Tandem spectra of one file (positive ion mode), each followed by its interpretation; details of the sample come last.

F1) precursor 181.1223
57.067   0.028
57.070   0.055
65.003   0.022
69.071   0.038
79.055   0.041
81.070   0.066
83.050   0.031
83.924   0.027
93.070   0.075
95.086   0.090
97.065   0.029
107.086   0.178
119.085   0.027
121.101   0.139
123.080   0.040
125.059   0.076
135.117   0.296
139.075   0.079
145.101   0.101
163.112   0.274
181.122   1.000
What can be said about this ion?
Likely Dihydroactinidiolide, CC1(C)CCCC2(C)OC(=O)C=C12 (C11H16O2, [M+H]+). RT 586 s.
Peaks:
57.070 = C4H9+
65.003 = C4HO+
69.071 = C5H9+
79.055 = C6H7+
81.070 = C6H9+
83.050 = C5H7O+ (loss of C6H10O)
93.070 = C7H9+ (loss of C4H8O2)
95.086 = C7H11+ (loss of C4H6O2)
97.065 = C6H9O+ (loss of C5H8O)
107.086 = C8H11+ (loss of C3H6O2)
119.085 = C9H11+ (loss of C2H6O2)
121.101 = C9H13+ (loss of C2H4O2)
123.080 = C8H11O+ (loss of C3H6O)
125.059 = C7H9O2+ (loss of C4H8)
135.117 = C10H15+ (loss of CH2O2)
139.075 = C8H11O2+ (loss of C3H6)
145.101 = C11H13+ (loss of 2 H2O)
163.112 = C11H15O+ (loss of H2O)
181.122 = precursor
Ranked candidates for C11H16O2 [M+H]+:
Dihydroactinidiolide, CC1(C)CCCC2(C)OC(=O)C=C12: 0.83
other: 0.17

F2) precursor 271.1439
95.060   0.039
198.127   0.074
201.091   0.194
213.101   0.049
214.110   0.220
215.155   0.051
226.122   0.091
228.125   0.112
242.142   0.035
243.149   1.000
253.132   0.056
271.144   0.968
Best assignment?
C16H19N2O2+; most likely C16H18N2O2 as [M+H]+. No structure assigned. RT 587 s.
Peaks:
201.091 = C13H13O2+ (loss of C3H6N2)
214.110 = C13H14N2O+•
215.155 = C14H19N2+ (loss of C2O2)
228.125 = C14H16N2O+•
243.149 = C15H19N2O+ (loss of CO)
271.144 = precursor

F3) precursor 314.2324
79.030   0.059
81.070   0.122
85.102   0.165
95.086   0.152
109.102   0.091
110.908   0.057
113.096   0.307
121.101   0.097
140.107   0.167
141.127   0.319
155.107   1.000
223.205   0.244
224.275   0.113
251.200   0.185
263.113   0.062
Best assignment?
Tentative composition C17H32NO4+. RT 593 s.
Peaks:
81.070 = C6H9+
85.102 = C6H13+
95.086 = C7H11+
109.102 = C8H13+
113.096 = C7H13O+
121.101 = C9H13+
140.107 = C8H14NO+
141.127 = C9H17O+
155.107 = C9H15O2+
223.205 = C15H27O+ (loss of C2H5NO3)
251.200 = C16H27O2+ (loss of CH5NO2)

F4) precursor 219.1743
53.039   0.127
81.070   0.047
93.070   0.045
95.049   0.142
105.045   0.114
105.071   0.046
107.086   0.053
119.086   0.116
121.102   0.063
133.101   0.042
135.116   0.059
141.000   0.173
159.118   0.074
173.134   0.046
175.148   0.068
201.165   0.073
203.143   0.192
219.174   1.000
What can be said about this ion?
C15H23O+; most likely C15H22O as [M+H]+. No structure assigned. RT 595 s.
Peaks:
53.039 = C4H5+
81.070 = C6H9+
93.070 = C7H9+
95.049 = C6H7O+
105.071 = C8H9+
107.086 = C8H11+
119.086 = C9H11+
121.102 = C9H13+ (loss of C6H10O)
133.101 = C10H13+ (loss of C5H10O)
135.116 = C10H15+ (loss of C5H8O)
159.118 = C12H15+ (loss of C3H8O)
175.148 = C13H19+ (loss of C2H4O)
201.165 = C15H21+ (loss of H2O)
203.143 = C14H19O+ (loss of CH4)
219.174 = precursor

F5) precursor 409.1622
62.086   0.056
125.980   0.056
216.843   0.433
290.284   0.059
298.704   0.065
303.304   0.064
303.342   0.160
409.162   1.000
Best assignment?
Ion formula C22H26NaO6+; adduct and structure open. Another ion of the same compound would help confirm this. RT 611 s.

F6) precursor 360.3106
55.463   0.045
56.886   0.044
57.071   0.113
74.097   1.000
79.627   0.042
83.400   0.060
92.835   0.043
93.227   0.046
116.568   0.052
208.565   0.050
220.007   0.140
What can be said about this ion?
Tentative composition C20H42NO4+. RT 623 s.
Peaks:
57.071 = C4H9+
74.097 = C4H12N+

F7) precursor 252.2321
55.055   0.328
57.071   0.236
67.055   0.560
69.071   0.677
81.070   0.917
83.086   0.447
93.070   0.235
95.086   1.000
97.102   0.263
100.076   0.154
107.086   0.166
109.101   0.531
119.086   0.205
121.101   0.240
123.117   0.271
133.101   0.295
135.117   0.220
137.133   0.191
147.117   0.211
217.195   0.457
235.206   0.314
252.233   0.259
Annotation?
Tentatively the lipid FA 16:2 amide (C16H29NO, [M+H]+). RT 635 s.
Peaks:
55.055 = C4H7+
57.071 = C4H9+
67.055 = C5H7+
69.071 = C5H9+
81.070 = C6H9+
83.086 = C6H11+
93.070 = C7H9+
95.086 = C7H11+
97.102 = C7H13+
100.076 = C5H10NO+
107.086 = C8H11+
109.101 = C8H13+
119.086 = C9H11+
121.101 = C9H13+
123.117 = C9H15+
133.101 = C10H13+
135.117 = C10H15+
137.133 = C10H17+
217.195 = C16H25+ (loss of H2O + NH3)
235.206 = C16H27O+ (loss of NH3)
252.233 = precursor

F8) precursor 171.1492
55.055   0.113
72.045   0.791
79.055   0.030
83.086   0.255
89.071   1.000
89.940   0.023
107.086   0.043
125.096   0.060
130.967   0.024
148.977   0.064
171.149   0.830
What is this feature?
C9H19N2O+; most likely C9H18N2O as [M+H]+. No structure assigned. RT 636 s.
Peaks:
55.055 = C4H7+
72.045 = C3H6NO+ (loss of C6H13N)
83.086 = C6H11+ (loss of C3H8N2O)
89.071 = C3H9N2O+ (loss of C6H10)
107.086 = C8H11+ (loss of CH8N2O)
125.096 = C8H13O+ (loss of CH6N2)
171.149 = precursor
Ranked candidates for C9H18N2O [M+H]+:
3-Cyclohexyl-1,1-dimethylurea, CN(C)C(=O)NC1CCCCC1: 0.28
other: 0.72

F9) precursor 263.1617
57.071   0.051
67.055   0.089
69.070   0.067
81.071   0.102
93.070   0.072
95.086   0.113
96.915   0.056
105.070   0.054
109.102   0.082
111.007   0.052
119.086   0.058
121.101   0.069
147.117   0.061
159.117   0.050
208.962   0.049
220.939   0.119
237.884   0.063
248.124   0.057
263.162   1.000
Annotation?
C14H24NaO3+; most likely C14H24O3 as [M+Na]+. No structure assigned. Another ion of the same compound would help confirm this. RT 642 s.
Peaks:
57.071 = C4H9+
67.055 = C5H7+
69.070 = C5H9+
81.071 = C6H9+
93.070 = C7H9+
95.086 = C7H11+
105.070 = C8H9+
109.102 = C8H13+
111.007 = C3H4NaO3+
119.086 = C9H11+
121.101 = C9H13+
147.117 = C11H15+
159.117 = C12H15+
263.162 = precursor

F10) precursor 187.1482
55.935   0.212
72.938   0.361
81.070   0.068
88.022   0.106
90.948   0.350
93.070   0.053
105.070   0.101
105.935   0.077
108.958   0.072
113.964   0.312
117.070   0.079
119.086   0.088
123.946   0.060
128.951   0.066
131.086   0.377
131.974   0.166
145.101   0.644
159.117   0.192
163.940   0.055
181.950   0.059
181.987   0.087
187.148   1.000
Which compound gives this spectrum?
Ion formula C14H19+; adduct and structure open. Another ion of the same compound would help confirm this. RT 646 s.

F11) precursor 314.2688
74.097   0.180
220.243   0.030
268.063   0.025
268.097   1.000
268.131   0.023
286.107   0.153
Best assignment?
Tentative composition C18H36NO3+. Some main peaks are unassigned, so the spectrum may be mixed. RT 649 s.

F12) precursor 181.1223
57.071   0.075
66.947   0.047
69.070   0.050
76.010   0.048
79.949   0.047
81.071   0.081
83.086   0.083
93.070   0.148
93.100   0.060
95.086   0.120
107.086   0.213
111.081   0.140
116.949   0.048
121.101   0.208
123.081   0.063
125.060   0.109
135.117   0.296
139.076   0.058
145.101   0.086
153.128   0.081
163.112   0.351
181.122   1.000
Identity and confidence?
Likely Dihydroactinidiolide, CC1(C)CCCC2(C)OC(=O)C=C12 (C11H16O2, [M+H]+). RT 650 s.
Peaks:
57.071 = C4H9+
69.070 = C5H9+
81.071 = C6H9+
83.086 = C6H11+ (loss of C5H6O2)
93.070 = C7H9+ (loss of C4H8O2)
95.086 = C7H11+ (loss of C4H6O2)
107.086 = C8H11+ (loss of C3H6O2)
111.081 = C7H11O+ (loss of C4H6O)
121.101 = C9H13+ (loss of C2H4O2)
123.081 = C8H11O+ (loss of C3H6O)
125.060 = C7H9O2+ (loss of C4H8)
135.117 = C10H15+ (loss of CH2O2)
139.076 = C8H11O2+ (loss of C3H6)
145.101 = C11H13+ (loss of 2 H2O)
153.128 = C10H17O+ (loss of CO)
163.112 = C11H15O+ (loss of H2O)
181.122 = precursor
Ranked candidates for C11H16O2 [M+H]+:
Dihydroactinidiolide, CC1(C)CCCC2(C)OC(=O)C=C12: 0.80
other: 0.20

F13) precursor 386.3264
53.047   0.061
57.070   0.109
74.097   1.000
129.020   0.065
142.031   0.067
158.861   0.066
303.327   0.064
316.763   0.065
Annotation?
Ion formula C22H44NO4+; adduct and structure open. This scan alone may not settle the call. RT 650 s.
Peaks:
57.070 = C4H9+
74.097 = C4H12N+

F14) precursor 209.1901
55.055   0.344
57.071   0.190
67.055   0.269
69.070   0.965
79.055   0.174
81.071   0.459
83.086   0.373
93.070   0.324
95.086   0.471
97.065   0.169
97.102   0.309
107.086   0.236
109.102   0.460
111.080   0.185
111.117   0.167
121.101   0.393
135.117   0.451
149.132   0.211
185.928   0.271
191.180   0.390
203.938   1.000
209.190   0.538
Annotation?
Ion formula C14H25O+; adduct and structure open. RT 653 s.
Peaks:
55.055 = C4H7+
57.071 = C4H9+
67.055 = C5H7+
69.070 = C5H9+
79.055 = C6H7+
81.071 = C6H9+
83.086 = C6H11+
93.070 = C7H9+
95.086 = C7H11+
97.065 = C6H9O+
97.102 = C7H13+
107.086 = C8H11+
109.102 = C8H13+
111.080 = C7H11O+ (loss of C7H14)
111.117 = C8H15+ (loss of C6H10O)
121.101 = C9H13+ (loss of C5H12O)
135.117 = C10H15+ (loss of C4H10O)
149.132 = C11H17+ (loss of C3H8O)
191.180 = C14H23+ (loss of H2O)
209.190 = precursor

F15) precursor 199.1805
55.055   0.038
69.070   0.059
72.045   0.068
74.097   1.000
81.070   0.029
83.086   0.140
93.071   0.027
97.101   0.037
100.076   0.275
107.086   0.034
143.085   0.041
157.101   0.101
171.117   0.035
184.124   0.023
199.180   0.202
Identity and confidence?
Tentatively 3-cyclohexyl-1,1-diethylurea, CCN(CC)C(=O)NC1CCCCC1 or a related isomer (C11H22N2O, [M+H]+). Class: Organic carbonic acids and derivatives. RT 656 s.
Peaks:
69.070 = C5H9+
72.045 = C3H6NO+
74.097 = C4H12N+
83.086 = C6H11+
100.076 = C5H10NO+ (loss of C6H13N)
199.180 = precursor
Ranked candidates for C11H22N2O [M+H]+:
3-cyclohexyl-1,1-diethylurea, CCN(CC)C(=O)NC1CCCCC1: 0.27
other: 0.73

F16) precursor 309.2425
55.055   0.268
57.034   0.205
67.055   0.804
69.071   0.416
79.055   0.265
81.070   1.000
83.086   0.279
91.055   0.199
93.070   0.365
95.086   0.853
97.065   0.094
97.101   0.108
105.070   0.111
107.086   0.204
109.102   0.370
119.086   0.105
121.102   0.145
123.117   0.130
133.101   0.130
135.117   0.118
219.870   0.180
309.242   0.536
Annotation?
Tentatively the lipid MG 16:2 (C19H34O4, [M+H-H2O]+). RT 664 s.
Peaks:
55.055 = C4H7+
57.034 = C3H5O+
67.055 = C5H7+
69.071 = C5H9+
79.055 = C6H7+
81.070 = C6H9+
83.086 = C6H11+
91.055 = C7H7+
93.070 = C7H9+
95.086 = C7H11+
97.065 = C6H9O+
97.101 = C7H13+
105.070 = C8H9+
107.086 = C8H11+
109.102 = C8H13+
119.086 = C9H11+
121.102 = C9H13+
123.117 = C9H15+
133.101 = C10H13+
135.117 = C10H15+
309.242 = precursor

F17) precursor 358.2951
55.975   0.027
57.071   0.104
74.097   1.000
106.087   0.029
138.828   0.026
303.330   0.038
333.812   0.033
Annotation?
Tentative composition C20H40NO4+. RT 674 s.
Peaks:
57.071 = C4H9+
74.097 = C4H12N+

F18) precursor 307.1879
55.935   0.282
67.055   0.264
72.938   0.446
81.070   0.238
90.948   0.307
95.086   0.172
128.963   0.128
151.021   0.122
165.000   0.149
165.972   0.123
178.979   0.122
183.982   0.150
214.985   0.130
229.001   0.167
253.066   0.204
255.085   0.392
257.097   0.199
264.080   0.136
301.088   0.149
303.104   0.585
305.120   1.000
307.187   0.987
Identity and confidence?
Small ions: 95.086 C7H11+, 81.070 C6H9+. RT 678 s.

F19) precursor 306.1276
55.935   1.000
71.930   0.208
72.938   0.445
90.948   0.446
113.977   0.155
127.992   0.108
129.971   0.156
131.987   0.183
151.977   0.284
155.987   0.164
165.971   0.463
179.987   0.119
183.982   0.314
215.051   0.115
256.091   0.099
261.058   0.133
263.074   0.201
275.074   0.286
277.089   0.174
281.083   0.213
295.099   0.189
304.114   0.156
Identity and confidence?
No confident match or formula. RT 679 s.

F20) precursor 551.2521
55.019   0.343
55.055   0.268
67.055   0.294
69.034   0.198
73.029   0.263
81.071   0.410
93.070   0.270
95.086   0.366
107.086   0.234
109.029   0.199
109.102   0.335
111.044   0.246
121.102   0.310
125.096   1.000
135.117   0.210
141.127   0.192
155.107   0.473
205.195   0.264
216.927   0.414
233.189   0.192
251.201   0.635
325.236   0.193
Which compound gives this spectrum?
Small ions: 155.107 C9H15O2+, 141.127 C9H17O+, 135.117 C10H15+, 125.096 C8H13O+, 121.102 C9H13+, 111.044 C6H7O2+, 109.102 C8H13+, 109.029 C6H5O2+, 107.086 C8H11+, 95.086 C7H11+, 93.070 C7H9+, 81.071 C6H9+, 73.029 C3H5O2+, 69.034 C4H5O+. RT 680 s.

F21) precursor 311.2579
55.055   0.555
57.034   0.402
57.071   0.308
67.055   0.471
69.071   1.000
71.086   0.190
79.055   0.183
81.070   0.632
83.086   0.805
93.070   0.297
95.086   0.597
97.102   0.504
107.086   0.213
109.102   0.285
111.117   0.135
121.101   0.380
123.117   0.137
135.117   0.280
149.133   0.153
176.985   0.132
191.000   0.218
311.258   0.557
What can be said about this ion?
C19H35O3+; most likely C19H36O4 as [M+H-H2O]+. No structure assigned. RT 682 s.
Peaks:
55.055 = C4H7+
57.034 = C3H5O+
57.071 = C4H9+
67.055 = C5H7+
69.071 = C5H9+
71.086 = C5H11+
79.055 = C6H7+
81.070 = C6H9+
83.086 = C6H11+
93.070 = C7H9+
95.086 = C7H11+
97.102 = C7H13+
107.086 = C8H11+
109.102 = C8H13+
111.117 = C8H15+
121.101 = C9H13+
123.117 = C9H15+
135.117 = C10H15+
149.133 = C11H17+
311.258 = precursor

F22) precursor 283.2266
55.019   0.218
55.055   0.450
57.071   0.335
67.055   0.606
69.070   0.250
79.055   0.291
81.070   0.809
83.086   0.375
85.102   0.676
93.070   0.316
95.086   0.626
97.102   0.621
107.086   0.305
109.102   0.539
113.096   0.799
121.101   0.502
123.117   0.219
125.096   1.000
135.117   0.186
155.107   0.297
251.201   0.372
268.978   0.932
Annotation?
Tentatively the lipid FA 16:2;O methyl ester (C17H30O3, [M+H]+). RT 683 s.
Peaks:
55.019 = C3H3O+
55.055 = C4H7+
57.071 = C4H9+
67.055 = C5H7+
69.070 = C5H9+
79.055 = C6H7+
81.070 = C6H9+
83.086 = C6H11+
85.102 = C6H13+
93.070 = C7H9+
95.086 = C7H11+
97.102 = C7H13+
107.086 = C8H11+
109.102 = C8H13+
113.096 = C7H13O+
121.101 = C9H13+
123.117 = C9H15+
125.096 = C8H13O+
135.117 = C10H15+
155.107 = C9H15O2+
251.201 = C16H27O2+ (loss of CH4O)

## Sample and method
Organism or sample type: Synechococcus elongatus PCC 6301
Mass spectrometer: Q Exactive HF
Study design: A panel of cyanobacterial strains was grown and sampled as culture supernatant (solid-phase extracted) and as cell pellet extract for non-targeted LC-MS/MS metabolomics. The study supports a native metabolomics screen for chymotrypsin-binding protease inhibitors. Blanks, a medium control and a QC are included.
Method: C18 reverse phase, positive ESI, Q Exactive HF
Material: culture supernatant (SPE)
Extract: solid-phase extraction of supernatant
Dataset: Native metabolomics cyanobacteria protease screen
